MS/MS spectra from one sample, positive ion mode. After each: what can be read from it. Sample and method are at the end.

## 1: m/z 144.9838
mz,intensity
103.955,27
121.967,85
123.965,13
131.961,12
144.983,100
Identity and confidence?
Tentative composition C5H2N2NaS+. A better scan would help confirm this. Some main peaks are unassigned, so the spectrum may be mixed. RT 9.4 min.

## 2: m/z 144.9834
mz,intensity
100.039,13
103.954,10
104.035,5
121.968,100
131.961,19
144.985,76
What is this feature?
Tentative composition C5H2N2NaS+. Some main peaks are unassigned, so the spectrum may be mixed. RT 9.5 min.

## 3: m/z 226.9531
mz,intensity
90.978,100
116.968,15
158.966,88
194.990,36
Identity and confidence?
Likely salt cluster ion: C3HO4F3Na3+. A better scan would help confirm this. (p = 0.95). RT 9.5 min.

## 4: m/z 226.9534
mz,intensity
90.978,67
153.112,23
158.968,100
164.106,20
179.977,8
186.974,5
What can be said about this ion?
Likely salt cluster ion: C3HO4F3Na3+. A better scan would help confirm this. (p = 0.95). RT 9.6 min.

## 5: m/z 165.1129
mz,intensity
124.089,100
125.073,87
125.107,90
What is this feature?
Tentative composition C8H13N4+. A better scan would help confirm this. RT 9.6 min.

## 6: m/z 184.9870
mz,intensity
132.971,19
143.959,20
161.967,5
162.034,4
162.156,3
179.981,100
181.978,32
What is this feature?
Reads as inorganic or metal-containing ion. A better scan would help confirm this. (p = 0.72). RT 9.6 min.

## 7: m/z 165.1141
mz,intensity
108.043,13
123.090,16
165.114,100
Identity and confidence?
C8H13N4+; most likely C8H12N4 as [M+H]+. No structure assigned. A better scan would help confirm this. (p = 0.73). RT 9.6 min.
Peak assignments: m/z 123.090 C7H11N2+ (CH2N2 lost); m/z 165.114 precursor
Ranked candidates for C8H12N4 [M+H]+: 5,6,7,8-tetrahydroquinazoline-2,4-diamine, Nc1nc(N)c2c(n1)CCCC2, p=17%; 2-[4-(methylamino)phenyl]guanidine, CNc1ccc(N=C(N)N)cc1, p=8%; 1-[(E)-4-cyanohex-4-en-3-ylidene]guanidine, CC=C(C#N)C(CC)=NC(=N)N, p=4%; none of these, p=71%

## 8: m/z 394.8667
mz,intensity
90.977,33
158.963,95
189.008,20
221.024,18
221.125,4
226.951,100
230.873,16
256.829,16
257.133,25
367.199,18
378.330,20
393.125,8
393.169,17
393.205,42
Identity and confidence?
Reads as inorganic or metal-containing ion. (p = 0.80). RT 9.7 min.

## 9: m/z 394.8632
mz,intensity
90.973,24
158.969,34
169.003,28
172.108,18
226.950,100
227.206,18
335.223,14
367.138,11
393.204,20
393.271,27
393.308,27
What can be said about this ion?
Likely salt cluster ion: C3H7O8Cl2Na5K+. A better scan would help confirm this. (p = 0.94). RT 9.9 min.

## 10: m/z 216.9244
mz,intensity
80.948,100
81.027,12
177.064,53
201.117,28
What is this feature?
Likely salt cluster ion: C2H2O4ClNa4+. A better scan would help confirm this. (p = 0.95). RT 9.9 min.

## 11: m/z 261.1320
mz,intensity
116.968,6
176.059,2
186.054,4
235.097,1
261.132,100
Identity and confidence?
Tentative composition C10H22NaO6+. Another ion of the same compound would help confirm this. RT 9.9 min.

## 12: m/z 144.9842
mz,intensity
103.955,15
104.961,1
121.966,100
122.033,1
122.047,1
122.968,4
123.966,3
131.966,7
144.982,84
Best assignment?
Tentative composition C5H2N2NaS+. A better scan would help confirm this. Some main peaks are unassigned, so the spectrum may be mixed. RT 10.0 min.

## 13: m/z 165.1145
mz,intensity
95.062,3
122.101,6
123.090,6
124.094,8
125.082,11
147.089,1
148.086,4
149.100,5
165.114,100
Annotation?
Tentative composition C8H13N4+. A better scan would help confirm this. RT 10.0 min.

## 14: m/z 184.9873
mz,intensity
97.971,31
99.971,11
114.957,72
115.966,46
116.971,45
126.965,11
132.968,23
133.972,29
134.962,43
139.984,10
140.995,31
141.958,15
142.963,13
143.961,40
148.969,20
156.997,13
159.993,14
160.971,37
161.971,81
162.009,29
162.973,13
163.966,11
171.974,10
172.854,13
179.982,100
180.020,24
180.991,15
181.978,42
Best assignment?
Reads as inorganic or metal-containing ion. A better scan would help confirm this. (p = 0.78). RT 10.0 min.

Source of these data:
MS platform: maXis
Run type: blank
Method: C18 reverse phase, ESI positive, maXis
Dataset: Shiseido skin samples
Accession: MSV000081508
